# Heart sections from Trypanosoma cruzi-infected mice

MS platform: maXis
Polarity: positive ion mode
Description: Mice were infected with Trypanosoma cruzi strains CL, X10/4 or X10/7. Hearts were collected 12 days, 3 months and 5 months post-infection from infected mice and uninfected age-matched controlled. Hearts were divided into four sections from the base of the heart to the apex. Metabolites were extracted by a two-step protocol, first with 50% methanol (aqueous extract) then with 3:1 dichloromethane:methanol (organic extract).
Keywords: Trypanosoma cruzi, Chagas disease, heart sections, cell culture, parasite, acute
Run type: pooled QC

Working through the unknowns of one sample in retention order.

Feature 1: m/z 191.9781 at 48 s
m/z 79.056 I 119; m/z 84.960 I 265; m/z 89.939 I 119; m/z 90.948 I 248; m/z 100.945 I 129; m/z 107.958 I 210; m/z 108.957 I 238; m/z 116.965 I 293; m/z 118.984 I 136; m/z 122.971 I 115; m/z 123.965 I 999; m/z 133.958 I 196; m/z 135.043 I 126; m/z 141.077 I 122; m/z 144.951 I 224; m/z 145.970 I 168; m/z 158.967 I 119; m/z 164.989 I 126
Formula candidates: C5H6NO3S2+ (score 0.13, explains 23%). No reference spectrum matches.

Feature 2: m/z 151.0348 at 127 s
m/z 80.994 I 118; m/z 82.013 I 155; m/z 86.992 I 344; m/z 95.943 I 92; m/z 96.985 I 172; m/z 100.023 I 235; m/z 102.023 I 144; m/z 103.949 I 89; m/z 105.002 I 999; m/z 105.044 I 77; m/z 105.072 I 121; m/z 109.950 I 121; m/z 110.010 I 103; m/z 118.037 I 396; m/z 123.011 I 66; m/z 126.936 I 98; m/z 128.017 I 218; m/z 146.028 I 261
Likely magnesium adduct ion: MgC5H7N2O2+.

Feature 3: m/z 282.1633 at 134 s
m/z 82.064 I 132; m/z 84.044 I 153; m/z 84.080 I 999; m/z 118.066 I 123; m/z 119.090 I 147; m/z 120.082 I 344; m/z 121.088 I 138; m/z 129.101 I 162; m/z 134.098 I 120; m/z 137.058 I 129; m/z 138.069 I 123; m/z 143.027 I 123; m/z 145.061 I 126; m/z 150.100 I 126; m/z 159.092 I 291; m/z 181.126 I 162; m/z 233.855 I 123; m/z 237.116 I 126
Fragments with one fitting formula: 120.082 C8H10N+, 118.066 C8H8N+, 84.080 C5H10N+, 84.044 C4H6NO+. Commonly read as 120.082 (phenylalanine immonium), 84.080 (lysine or pipecolate immonium), 84.044 (glutamate or glutamine fragment), though other structures fit. Formula candidates: C14H24N3OS+ (score 0.14, explains 56%). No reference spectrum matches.

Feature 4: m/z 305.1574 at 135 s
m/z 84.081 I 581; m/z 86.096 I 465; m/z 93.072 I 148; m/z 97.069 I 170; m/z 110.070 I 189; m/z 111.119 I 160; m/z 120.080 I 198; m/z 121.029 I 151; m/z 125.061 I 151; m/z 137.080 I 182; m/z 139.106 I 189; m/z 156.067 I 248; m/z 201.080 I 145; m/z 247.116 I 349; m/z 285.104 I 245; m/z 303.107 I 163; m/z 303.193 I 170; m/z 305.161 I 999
Fragments with one fitting formula: 86.096 C5H12N+, 84.081 C5H10N+. Commonly read as 86.096 (leucine or isoleucine immonium), 84.081 (lysine or pipecolate immonium), though other structures fit. No formula scored well. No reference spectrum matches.

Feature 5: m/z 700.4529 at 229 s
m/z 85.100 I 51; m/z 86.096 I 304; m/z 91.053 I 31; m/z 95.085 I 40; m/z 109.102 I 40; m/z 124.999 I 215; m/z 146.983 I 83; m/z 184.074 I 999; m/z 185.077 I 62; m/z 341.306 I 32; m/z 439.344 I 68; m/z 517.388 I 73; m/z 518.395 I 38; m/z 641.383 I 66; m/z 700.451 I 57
Ion formula probably C35H68NNaO9P+.
Assigned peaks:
- 85.100 C6H13+
- 86.096 C5H12N+
- 95.085 C7H11+
- 146.983 C2H5NaO4P+
- 439.344 C26H47O5+
- 641.383 C32H59NaO9P+ (loss of C3H9N)
- 700.451 precursor

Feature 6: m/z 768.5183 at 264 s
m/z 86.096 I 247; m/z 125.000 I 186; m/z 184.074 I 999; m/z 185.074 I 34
Likely the lipid PC 34:5;O (C42H74NO9P, [M+H]+).
Assigned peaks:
- 86.096 C5H12N+

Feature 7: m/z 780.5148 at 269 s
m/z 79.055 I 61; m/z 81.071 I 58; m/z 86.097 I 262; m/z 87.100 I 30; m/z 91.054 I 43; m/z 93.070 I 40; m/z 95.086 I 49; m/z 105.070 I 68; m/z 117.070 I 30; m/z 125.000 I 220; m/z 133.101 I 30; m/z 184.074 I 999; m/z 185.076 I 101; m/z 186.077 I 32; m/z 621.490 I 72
Fragments with one fitting formula: 105.070 C8H9+, 86.097 C5H12N+, 81.071 C6H9+, 79.055 C6H7+. No formula scored well. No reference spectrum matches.

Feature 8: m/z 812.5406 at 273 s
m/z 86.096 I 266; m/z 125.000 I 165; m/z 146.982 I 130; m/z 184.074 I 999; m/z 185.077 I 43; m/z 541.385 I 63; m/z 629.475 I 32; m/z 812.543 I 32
Likely formula C44H78NO10P ([M+H]+, ion C44H79NO10P+). Class: Glycerophospholipids.
Assigned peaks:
- 86.096 C5H12N+
- 541.385 C27H58O8P+
- 812.543 precursor

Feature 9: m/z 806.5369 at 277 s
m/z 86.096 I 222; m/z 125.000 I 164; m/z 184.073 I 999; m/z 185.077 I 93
Ion formula probably C45H77NO9P+.
Assigned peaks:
- 86.096 C5H12N+

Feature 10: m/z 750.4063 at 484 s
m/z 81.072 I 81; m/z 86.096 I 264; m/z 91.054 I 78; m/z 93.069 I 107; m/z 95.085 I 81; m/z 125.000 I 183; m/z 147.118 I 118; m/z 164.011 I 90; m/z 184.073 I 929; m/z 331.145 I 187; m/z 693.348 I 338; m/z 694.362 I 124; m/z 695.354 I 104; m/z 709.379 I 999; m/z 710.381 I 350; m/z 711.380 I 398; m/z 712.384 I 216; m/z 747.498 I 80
Fragments with one fitting formula: 147.118 C11H15+, 91.054 C7H7+, 86.096 C5H12N+. No formula scored well. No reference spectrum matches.

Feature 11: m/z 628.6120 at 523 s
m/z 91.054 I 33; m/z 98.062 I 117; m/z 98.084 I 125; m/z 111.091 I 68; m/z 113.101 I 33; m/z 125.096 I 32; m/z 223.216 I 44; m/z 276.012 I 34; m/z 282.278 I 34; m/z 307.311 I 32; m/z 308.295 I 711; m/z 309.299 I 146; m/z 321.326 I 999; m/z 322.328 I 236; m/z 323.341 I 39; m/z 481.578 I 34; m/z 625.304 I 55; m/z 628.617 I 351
Ion formula probably C41H78N3O+.
Assigned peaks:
- 111.091 C6H11N2+
- 223.216 C14H27N2+
- 308.295 C20H38NO+
- 321.326 C21H41N2+
- 628.617 precursor
Ranked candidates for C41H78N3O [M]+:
- CCCCCCCCC=CCCCCCCCC(=O)NCC[N+]1(C)CCN=C1CCCCCCCC=CCCCCCCCC 32%
- CCCCCCCCCCCCCCCC=CC(=O)NCC[N+]1(C)CCN=C1C=CCCCCCCCCCCCCCCC 4%
- not listed 64%

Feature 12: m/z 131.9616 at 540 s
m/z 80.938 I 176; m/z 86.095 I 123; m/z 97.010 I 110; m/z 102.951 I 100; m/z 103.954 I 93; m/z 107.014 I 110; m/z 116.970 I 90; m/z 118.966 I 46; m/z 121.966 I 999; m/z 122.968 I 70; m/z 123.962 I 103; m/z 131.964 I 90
Reads as inorganic or metal-containing ion. This scan alone may not settle the call.

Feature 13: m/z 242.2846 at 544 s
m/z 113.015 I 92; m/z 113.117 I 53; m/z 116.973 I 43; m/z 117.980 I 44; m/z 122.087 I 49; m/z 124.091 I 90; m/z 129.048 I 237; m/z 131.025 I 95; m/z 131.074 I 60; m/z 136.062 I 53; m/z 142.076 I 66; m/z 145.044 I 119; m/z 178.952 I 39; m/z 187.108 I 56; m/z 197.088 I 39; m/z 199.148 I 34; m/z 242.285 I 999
Ion formula probably C16H36N+.

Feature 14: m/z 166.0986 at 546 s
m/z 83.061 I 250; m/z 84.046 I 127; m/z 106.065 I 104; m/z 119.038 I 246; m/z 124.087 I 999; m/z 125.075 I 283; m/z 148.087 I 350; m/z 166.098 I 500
Likely formula C8H11N3O ([M+H]+, ion C8H12N3O+).
Assigned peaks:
- 83.061 C4H7N2+ (loss of C4H5NO)
- 106.065 C7H8N+ (loss of CH4N2O)
- 119.038 C7H5NO+•
- 124.087 C6H10N3+ (loss of C2H2O)
- 148.087 C8H10N3+ (loss of H2O)
- 166.098 precursor
Ranked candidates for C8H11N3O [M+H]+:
- N-(2,4-diaminophenyl)acetamide, CC(=O)Nc1ccc(N)cc1N 6%
- CC(=O)Nc1ccc(C)c(N)n1 (in silico) 5%
- CC(=O)Nc1nc(N)ccc1C (in silico) 4%
- CC(=O)Nc1cc(C)cc(N)n1 (in silico) 4%
- not listed 81%

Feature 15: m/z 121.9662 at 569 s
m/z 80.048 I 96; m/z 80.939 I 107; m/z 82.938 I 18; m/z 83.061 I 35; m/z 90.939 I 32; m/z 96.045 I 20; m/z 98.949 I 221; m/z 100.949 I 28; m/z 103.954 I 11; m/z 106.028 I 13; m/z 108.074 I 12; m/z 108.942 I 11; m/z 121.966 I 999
Reads as inorganic or metal-containing ion.

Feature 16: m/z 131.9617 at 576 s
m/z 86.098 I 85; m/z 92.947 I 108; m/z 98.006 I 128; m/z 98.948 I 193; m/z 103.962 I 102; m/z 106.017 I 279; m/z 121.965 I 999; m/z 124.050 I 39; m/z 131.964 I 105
Reads as inorganic or metal-containing ion.

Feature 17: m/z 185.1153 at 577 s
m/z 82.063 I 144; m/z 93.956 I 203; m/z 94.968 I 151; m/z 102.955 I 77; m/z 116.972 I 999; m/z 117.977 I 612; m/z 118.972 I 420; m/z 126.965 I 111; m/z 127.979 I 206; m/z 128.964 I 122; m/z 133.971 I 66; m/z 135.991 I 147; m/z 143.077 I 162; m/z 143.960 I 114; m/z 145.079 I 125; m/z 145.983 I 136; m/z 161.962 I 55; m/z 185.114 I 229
Reads as inorganic or metal-containing ion.

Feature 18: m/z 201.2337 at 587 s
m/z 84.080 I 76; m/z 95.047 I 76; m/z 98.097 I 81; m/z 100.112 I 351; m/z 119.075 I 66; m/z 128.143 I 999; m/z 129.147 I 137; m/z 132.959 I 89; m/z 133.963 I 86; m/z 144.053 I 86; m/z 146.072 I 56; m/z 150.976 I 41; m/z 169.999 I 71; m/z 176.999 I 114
Ion formula probably C12H29N2+. The call may need more than this one scan.
Assigned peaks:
- 84.080 C5H10N+
- 98.097 C6H12N+
- 100.112 C6H14N+
- 128.143 C8H18N+ (loss of C4H11N)

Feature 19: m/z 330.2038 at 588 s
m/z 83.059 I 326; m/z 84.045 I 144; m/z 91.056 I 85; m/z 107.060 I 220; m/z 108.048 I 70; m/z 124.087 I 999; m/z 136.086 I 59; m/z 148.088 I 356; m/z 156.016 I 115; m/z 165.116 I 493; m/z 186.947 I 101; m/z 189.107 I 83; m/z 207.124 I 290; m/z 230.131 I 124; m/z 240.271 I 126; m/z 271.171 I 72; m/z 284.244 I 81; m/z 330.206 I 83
Fragments with one fitting formula: 107.060 C6H7N2+, 84.045 C4H6NO+. No formula scored well. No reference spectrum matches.

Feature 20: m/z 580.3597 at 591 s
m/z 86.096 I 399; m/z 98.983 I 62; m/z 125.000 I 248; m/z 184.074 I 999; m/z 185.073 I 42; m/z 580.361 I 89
Likely formula C28H54NO9P ([M+H]+, ion C28H55NO9P+).
Assigned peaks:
- 86.096 C5H12N+
- 580.361 precursor

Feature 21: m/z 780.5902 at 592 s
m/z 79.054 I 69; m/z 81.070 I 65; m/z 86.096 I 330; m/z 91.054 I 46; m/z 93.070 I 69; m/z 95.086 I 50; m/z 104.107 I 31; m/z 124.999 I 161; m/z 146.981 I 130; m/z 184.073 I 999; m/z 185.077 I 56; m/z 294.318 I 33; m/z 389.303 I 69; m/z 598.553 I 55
Likely formula C45H82NO7P ([M+H]+, ion C45H83NO7P+).
Assigned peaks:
- 79.054 C6H7+
- 81.070 C6H9+
- 86.096 C5H12N+
- 91.054 C7H7+
- 93.070 C7H9+
- 95.086 C7H11+
- 389.303 C25H41O3+

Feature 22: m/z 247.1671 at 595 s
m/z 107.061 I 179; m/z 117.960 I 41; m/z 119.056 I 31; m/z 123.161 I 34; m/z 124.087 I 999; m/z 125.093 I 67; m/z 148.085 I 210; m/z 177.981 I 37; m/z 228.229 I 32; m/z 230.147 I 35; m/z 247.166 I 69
Ion formula probably C12H19N6+. The call may need more than this one scan.
Assigned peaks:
- 107.061 C6H7N2+
- 124.087 C6H10N3+
- 247.166 precursor

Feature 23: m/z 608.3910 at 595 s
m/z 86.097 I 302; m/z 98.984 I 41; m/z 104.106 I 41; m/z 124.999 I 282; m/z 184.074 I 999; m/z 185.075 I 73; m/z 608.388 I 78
A weak lead: PC 22:1;O, C30H58NO9P, [M+H]+.
Assigned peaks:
- 86.097 C5H12N+
- 98.984 H4O4P+
- 608.388 precursor

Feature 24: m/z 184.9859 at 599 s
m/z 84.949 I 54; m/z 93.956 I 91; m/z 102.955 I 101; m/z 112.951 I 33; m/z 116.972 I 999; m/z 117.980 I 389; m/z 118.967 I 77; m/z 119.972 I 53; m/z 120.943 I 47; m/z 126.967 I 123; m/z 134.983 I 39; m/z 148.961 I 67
Reads as inorganic or metal-containing ion.

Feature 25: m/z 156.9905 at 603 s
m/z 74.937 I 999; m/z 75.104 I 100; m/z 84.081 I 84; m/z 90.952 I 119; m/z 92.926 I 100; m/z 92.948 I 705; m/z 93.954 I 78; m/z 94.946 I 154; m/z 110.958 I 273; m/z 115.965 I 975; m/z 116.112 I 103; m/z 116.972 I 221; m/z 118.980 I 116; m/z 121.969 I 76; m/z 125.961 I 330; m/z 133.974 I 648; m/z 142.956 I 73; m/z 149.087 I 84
Reads as inorganic or metal-containing ion.
